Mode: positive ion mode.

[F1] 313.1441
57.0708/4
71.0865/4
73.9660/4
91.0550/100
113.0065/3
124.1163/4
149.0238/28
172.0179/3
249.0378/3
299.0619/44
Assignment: Likely formula C19H20O4 ([M+H]+, ion C19H21O4+). A better scan would help confirm this. tR 15.2 min.
Assigned peaks: 91.0550 = C7H7+; 149.0238 = C8H5O3+
Possible structures for C19H20O4 [M+H]+ (probability): Benzyl butyl phthalate, CCCCOC(=O)c1ccccc1C(=O)OCc1ccccc1, p=0.18; something else, p=0.82

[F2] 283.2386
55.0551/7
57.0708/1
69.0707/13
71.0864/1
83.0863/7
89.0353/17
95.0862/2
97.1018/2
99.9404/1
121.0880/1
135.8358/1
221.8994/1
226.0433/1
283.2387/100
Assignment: Likely formula C16H30N2O2 ([M+H]+, ion C16H31N2O2+). tR 15.2 min.
Assigned peaks: 55.0551 = C4H7+; 57.0708 = C4H9+; 69.0707 = C5H9+; 71.0864 = C5H11+; 83.0863 = C6H11+; 89.0353 = C2H5N2O2+; 95.0862 = C7H11+; 97.1018 = C7H13+; 283.2387 = C16H31N2O2+ (precursor)

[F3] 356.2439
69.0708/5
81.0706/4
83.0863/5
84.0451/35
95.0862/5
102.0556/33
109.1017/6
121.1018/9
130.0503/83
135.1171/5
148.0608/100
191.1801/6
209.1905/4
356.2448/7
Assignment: Tentatively the lipid FA 14:1 amide of glutamic acid (C19H33NO5, [M+H]+). tR 15.2 min.
Assigned peaks: 69.0708 = C5H9+; 83.0863 = C6H11+; 84.0451 = C4H6NO+; 95.0862 = C7H11+; 102.0556 = C4H8NO2+; 109.1017 = C8H13+; 121.1018 = C9H13+; 130.0503 = C5H8NO3+; 135.1171 = C10H15+; 148.0608 = C5H10NO4+; 191.1801 = C14H23+; 356.2448 = C19H34NO5+ (precursor)

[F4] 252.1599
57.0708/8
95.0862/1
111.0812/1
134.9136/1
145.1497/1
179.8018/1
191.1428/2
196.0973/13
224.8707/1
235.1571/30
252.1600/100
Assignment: [M+H]+ of C14H21NO3, probably 2,6-Di-tert-butyl-4-nitrophenol, CC(C)(C)c1cc([N+](=O)[O-])cc(C(C)(C)C)c1O. Likely class: Benzene and substituted derivatives. tR 15.3 min.
Assigned peaks: 57.0708 = C4H9+; 191.1428 = C13H19O+ (CH3NO2 lost); 196.0973 = C10H14NO3+ (C4H8 lost); 235.1571 = C14H21NO2+•; 252.1600 = C14H22NO3+ (precursor)
Possible structures for C14H21NO3 [M+H]+ (probability): 2,6-Di-tert-butyl-4-nitrophenol, CC(C)(C)c1cc([N+](=O)[O-])cc(C(C)(C)C)c1O, p=0.79; 3,5-ditert-butyl-4-nitrophenol, CC(C)(C)c1cc(O)cc(C(C)(C)C)c1[N+](=O)[O-], p=0.03; something else, p=0.18

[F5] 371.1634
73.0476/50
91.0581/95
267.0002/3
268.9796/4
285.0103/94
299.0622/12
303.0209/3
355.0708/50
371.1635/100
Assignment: Likely siloxane background ion. tR 15.3 min.

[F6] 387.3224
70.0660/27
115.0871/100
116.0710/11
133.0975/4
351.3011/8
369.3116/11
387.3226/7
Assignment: [M+H]+ of C21H42N2O4; probably 3-hydroxyhexadecanoyl ornithine, CCCCCCCCCCCCCC(O)CC(=O)NC(CCCN)C(=O)O or a near isomer. Likely class: Carboxylic acids and derivatives. tR 15.3 min.
Assigned peaks: 70.0660 = C4H8N+; 115.0871 = C5H11N2O+; 116.0710 = C5H10NO2+; 133.0975 = C5H13N2O2+; 351.3011 = C21H39N2O2+ (2 H2O lost); 369.3116 = C21H41N2O3+ (H2O lost); 387.3226 = C21H43N2O4+ (precursor)
Possible structures for C21H42N2O4 [M+H]+ (probability): 3-hydroxyhexadecanoyl ornithine, CCCCCCCCCCCCCC(O)CC(=O)NC(CCCN)C(=O)O, p=0.38; something else, p=0.62

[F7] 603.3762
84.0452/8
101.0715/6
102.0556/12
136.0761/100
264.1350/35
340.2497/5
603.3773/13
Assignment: Ion formula probably C32H51N4O7+. tR 15.4 min.
Assigned peaks: 84.0452 = C4H6NO+; 101.0715 = C4H9N2O+; 102.0556 = C4H8NO2+; 136.0761 = C8H10NO+; 264.1350 = C13H18N3O3+; 340.2497 = C19H34NO4+; 603.3773 = C32H51N4O7+ (precursor)

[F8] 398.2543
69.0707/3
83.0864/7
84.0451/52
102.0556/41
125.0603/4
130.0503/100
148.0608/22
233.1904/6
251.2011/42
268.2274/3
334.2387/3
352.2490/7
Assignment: Likely formula C21H35NO6 ([M+H]+, ion C21H36NO6+). Likely class: Carboxylic acids and derivatives. tR 15.4 min.
Assigned peaks: 83.0864 = C6H11+; 84.0451 = C4H6NO+; 102.0556 = C4H8NO2+; 125.0603 = C7H9O2+; 130.0503 = C5H8NO3+; 148.0608 = C5H10NO4+; 233.1904 = C16H25O+; 251.2011 = C16H27O2+; 352.2490 = C20H34NO4+ (CH2O2 lost)

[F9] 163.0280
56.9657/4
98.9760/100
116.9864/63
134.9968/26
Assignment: Likely inorganic or metal-containing ion. tR 15.4 min.

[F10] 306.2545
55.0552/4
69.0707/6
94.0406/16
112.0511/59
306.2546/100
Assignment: Formula candidates: C18H32N3O+, score 0.58. Top candidate: [M+H]+ of C18H31N3O. Assuming C18H32N3O+: main product ions: 112.0511 C4H6N3O+, 94.0406 C4H4N3+, 69.0707 C5H9+, 55.0552 C4H7+. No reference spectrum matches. tR 15.5 min.

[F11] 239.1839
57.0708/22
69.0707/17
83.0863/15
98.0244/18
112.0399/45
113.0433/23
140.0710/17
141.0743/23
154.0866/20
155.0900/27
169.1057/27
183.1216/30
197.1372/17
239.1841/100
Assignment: Composition C14H24NO2+; not identified further. What was isolated is the M+1 isotope of that ion. tR 15.5 min.

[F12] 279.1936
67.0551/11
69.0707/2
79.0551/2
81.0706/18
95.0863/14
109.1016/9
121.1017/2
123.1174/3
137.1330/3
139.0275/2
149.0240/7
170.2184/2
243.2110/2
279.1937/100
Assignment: Ion formula probably C15H28NaO3+. tR 15.5 min.
Assigned peaks: 67.0551 = C5H7+; 69.0707 = C5H9+; 79.0551 = C6H7+; 81.0706 = C6H9+; 95.0863 = C7H11+; 109.1016 = C8H13+; 121.1017 = C9H13+; 123.1174 = C9H15+; 137.1330 = C10H17+; 279.1937 = C15H28NaO3+ (precursor)

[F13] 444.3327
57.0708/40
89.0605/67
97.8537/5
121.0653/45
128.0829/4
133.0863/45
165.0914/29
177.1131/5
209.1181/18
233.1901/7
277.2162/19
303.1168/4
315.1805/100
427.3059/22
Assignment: [M+NH4]+ of C24H42O6, probably CC(C)(C)CC(C)(C)c1ccc(OCCOCCOCCOCCOCCO)cc1. Likely class: Benzene and substituted derivatives. tR 15.6 min.
Assigned peaks: 57.0708 = C4H9+; 121.0653 = C8H9O+; 165.0914 = C10H13O2+; 209.1181 = C12H17O3+; 233.1901 = C16H25O+; 315.1805 = C16H27O6+; 427.3059 = C24H43O6+ (NH3 lost)
Possible structures for C24H42O6 [M+NH4]+ (probability): CC(C)(C)CC(C)(C)c1ccc(OCCOCCOCCOCCOCCO)cc1, p=0.77; something else, p=0.23

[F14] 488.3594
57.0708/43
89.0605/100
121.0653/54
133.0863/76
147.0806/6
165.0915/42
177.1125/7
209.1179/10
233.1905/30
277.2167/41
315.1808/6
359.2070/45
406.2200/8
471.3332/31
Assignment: [M+NH4]+ of C26H46O7, probably CC(C)(C)CC(C)(C)c1ccc(OCCOCCOCCOCCOCCOCCO)cc1. Likely class: Benzene and substituted derivatives. tR 15.6 min.
Assigned peaks: 57.0708 = C4H9+; 121.0653 = C8H9O+; 147.0806 = C10H11O+; 165.0915 = C10H13O2+; 209.1179 = C12H17O3+; 233.1905 = C16H25O+; 315.1808 = C16H27O6+; 359.2070 = C18H31O7+; 471.3332 = C26H47O7+ (NH3 lost)
Possible structures for C26H46O7 [M+NH4]+ (probability): CC(C)(C)CC(C)(C)c1ccc(OCCOCCOCCOCCOCCOCCO)cc1, p=0.78; something else, p=0.22

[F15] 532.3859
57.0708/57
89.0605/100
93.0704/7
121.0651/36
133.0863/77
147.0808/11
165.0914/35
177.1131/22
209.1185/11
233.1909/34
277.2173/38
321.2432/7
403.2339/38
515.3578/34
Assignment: [M+NH4]+ of C28H50O8, probably CC(C)(C)CC(C)(C)c1ccc(OCCOCCOCCOCCOCCOCCOCCO)cc1. Likely class: Benzene and substituted derivatives. tR 15.6 min.
Assigned peaks: 57.0708 = C4H9+; 93.0704 = C7H9+; 121.0651 = C8H9O+; 147.0808 = C10H11O+; 165.0914 = C10H13O2+; 209.1185 = C12H17O3+; 233.1909 = C16H25O+; 277.2173 = C18H29O2+; 403.2339 = C20H35O8+
Possible structures for C28H50O8 [M+NH4]+ (probability): CC(C)(C)CC(C)(C)c1ccc(OCCOCCOCCOCCOCCOCCOCCO)cc1, p=0.76; something else, p=0.24

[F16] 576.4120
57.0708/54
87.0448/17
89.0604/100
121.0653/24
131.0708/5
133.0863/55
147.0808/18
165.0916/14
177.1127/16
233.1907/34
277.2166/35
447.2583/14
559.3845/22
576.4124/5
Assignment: Tentatively Anapoe-X-114, CC(C)(C)CC(C)(C)c1ccc(OCCOCCOCCOCCOCCOCCOCCOCCO)cc1 (C30H54O9, [M+NH4]+). tR 15.6 min.
Assigned peaks: 57.0708 = C4H9+; 87.0448 = C4H7O2+; 89.0604 = C4H9O2+; 121.0653 = C8H9O+; 131.0708 = C6H11O3+; 133.0863 = C6H13O3+; 147.0808 = C10H11O+; 165.0916 = C10H13O2+; 177.1127 = C8H17O4+; 233.1907 = C16H25O+; 277.2166 = C18H29O2+; 559.3845 = C30H55O9+ (NH3 lost); 576.4124 = C30H58NO9+ (precursor)
Possible structures for C30H54O9 [M+NH4]+ (probability): Anapoe-X-114, CC(C)(C)CC(C)(C)c1ccc(OCCOCCOCCOCCOCCOCCOCCOCCO)cc1, p=0.53; CCCCCCCCc1ccc(OCCOCCOCCOCCOCCOCCOCCOCCO)cc1, p=0.11; something else, p=0.36

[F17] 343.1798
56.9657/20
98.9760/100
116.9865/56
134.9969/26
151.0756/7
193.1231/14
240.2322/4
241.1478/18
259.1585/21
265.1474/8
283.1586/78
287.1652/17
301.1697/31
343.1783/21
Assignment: Precursor loses C2H2O to 301.1697, C2H4O2 to 283.1586. Formula: undetermined. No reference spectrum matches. tR 15.7 min.

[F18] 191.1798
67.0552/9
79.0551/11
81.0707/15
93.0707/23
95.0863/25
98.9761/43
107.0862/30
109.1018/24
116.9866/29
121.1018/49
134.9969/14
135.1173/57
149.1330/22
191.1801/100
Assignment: Ion formula probably C14H23+. tR 15.7 min.
Assigned peaks: 67.0552 = C5H7+; 79.0551 = C6H7+; 81.0707 = C6H9+; 93.0707 = C7H9+ (C7H14 lost); 95.0863 = C7H11+ (C7H12 lost); 107.0862 = C8H11+ (C6H12 lost); 109.1018 = C8H13+ (C6H10 lost); 121.1018 = C9H13+ (C5H10 lost); 135.1173 = C10H15+ (C4H8 lost); 149.1330 = C11H17+ (C3H6 lost); 191.1801 = C14H23+ (precursor)

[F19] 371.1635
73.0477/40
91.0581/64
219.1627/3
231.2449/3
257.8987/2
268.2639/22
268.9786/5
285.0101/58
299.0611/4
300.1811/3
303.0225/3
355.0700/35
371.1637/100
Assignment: Likely siloxane background ion. tR 15.7 min.

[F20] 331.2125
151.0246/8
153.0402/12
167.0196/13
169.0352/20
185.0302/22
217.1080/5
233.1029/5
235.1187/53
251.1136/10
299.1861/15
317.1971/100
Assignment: Precursor loses CH4O to 299.1861. Formula candidates: C17H31O6+, score 0.69. Top candidate: [M+H]+ of C17H30O6. Assuming C17H31O6+: fragments: 317.1971 C16H29O6+, 299.1861 C16H27O5+, 235.1187 C10H19O6+, 233.1029 C10H17O6+, 217.1080 C10H17O5+, 153.0402 C4H9O6+, 151.0246 C4H7O6+. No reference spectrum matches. tR 15.7 min.

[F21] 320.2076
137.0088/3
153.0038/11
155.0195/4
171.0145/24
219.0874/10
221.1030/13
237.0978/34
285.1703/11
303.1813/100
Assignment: Precursor loses NH3 to 303.1813, H2O + NH3 to 285.1703. Formula: undetermined. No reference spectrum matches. tR 15.7 min.

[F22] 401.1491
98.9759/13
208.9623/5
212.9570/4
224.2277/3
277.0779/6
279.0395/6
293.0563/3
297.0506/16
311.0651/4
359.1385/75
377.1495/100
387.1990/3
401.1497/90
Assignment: Likely metal adduct ion. tR 15.7 min.

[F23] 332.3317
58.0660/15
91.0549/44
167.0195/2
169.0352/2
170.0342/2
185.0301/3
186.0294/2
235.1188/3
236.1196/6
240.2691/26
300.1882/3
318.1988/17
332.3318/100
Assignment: Ion formula probably C23H42N+. Likely class: Benzene and substituted derivatives. A better scan would help confirm this. tR 15.7 min.
Assigned peaks: 58.0660 = C3H8N+; 91.0549 = C7H7+; 240.2691 = C16H34N+ (C7H8 lost); 332.3318 = C23H42N+ (precursor)

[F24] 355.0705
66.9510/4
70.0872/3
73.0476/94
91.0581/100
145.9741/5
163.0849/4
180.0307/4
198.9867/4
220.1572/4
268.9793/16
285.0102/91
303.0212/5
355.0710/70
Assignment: Likely siloxane background ion. tR 15.8 min.

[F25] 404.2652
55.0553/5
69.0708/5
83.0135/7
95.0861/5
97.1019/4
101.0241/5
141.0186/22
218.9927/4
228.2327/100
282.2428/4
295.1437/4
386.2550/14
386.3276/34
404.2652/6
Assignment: Ion formula probably C20H38NO7+. tR 15.8 min.
Assigned peaks: 55.0553 = C4H7+; 69.0708 = C5H9+; 83.0135 = C4H3O2+; 95.0861 = C7H11+; 101.0241 = C4H5O3+; 141.0186 = C6H5O4+; 228.2327 = C14H30NO+; 282.2428 = C17H32NO2+; 386.2550 = C20H36NO6+ (H2O lost); 404.2652 = C20H38NO7+ (precursor)

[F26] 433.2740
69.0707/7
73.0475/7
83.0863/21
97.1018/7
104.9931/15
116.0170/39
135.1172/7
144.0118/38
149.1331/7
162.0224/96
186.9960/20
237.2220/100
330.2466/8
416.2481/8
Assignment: Ion formula probably C21H41N2O5S+. tR 15.8 min.
Assigned peaks: 69.0707 = C5H9+; 83.0863 = C6H11+; 97.1018 = C7H13+; 116.0170 = C4H6NOS+; 135.1172 = C10H15+; 144.0118 = C5H6NO2S+; 149.1331 = C11H17+; 162.0224 = C5H8NO3S+; 237.2220 = C16H29O+; 330.2466 = C18H36NO2S+; 416.2481 = C21H38NO5S+ (NH3 lost)

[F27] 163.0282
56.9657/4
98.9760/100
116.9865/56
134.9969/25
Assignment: Likely inorganic or metal-containing ion. tR 15.8 min.

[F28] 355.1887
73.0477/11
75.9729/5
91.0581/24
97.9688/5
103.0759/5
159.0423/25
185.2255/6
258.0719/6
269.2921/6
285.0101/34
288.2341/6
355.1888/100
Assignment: Ion formula probably C20H28NaO4+. tR 15.9 min.

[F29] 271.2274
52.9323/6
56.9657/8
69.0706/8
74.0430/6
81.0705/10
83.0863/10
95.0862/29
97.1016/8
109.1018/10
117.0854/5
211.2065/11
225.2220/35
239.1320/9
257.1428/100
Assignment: Ion formula probably C16H31O3+. Much of the strong signal is not assigned to this ion. tR 15.9 min.

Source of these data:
Sample origin: Pseudomonas donghuensis
Instrument: Q Exactive
Preparation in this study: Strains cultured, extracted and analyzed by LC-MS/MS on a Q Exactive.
Strain: HYS
Dataset: Tiny Earth JGI strains Batch 1
Accession: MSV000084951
